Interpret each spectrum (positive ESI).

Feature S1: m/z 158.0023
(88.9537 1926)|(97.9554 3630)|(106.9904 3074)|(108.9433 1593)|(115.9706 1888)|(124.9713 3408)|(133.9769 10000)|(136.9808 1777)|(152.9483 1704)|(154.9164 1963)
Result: Reads as inorganic or metal-containing ion. Estimated probability 0.80. RT = 130 s

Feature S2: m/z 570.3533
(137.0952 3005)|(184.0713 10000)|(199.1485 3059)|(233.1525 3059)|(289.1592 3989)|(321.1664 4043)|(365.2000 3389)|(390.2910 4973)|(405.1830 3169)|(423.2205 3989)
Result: Likely formula C30H52NO7P ([M+H]+, ion C30H53NO7P+). A better scan would help confirm this. Estimated probability 0.72. RT = 400 s.
Assigned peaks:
  233.1525: C15H21O2+
  199.1485: C15H19+
  184.0713: C5H15NO4P+
  137.0952: C9H13O+

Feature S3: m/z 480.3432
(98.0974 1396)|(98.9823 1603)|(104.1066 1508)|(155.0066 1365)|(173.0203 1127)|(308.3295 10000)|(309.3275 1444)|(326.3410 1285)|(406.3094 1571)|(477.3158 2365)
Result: Tentatively the lipid LPC O-16:1 (C24H51NO6P, [M]+). Estimated probability 0.58. RT = 442 s.
Assigned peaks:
  406.3094: C21H45NO4P+ loss of C3H6O2
  326.3410: C21H44NO+
  308.3295: C21H42N+
  173.0203: C3H10O6P+
  104.1066: C5H14NO+
  98.9823: H4O4P+
  98.0974: C6H12N+

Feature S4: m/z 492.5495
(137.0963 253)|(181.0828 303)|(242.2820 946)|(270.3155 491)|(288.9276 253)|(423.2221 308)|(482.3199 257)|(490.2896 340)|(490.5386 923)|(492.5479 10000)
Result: Ion formula probably C34H70N+. RT = 586 s

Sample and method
The study covers: Acropora, Porites
Mass spectrometer: maXis
Setting: Millennium island
Method: maXis qTOF positive mode
Material: coral or algae tissue disc
Transect sample: C
Extract: 70% methanol
Dataset: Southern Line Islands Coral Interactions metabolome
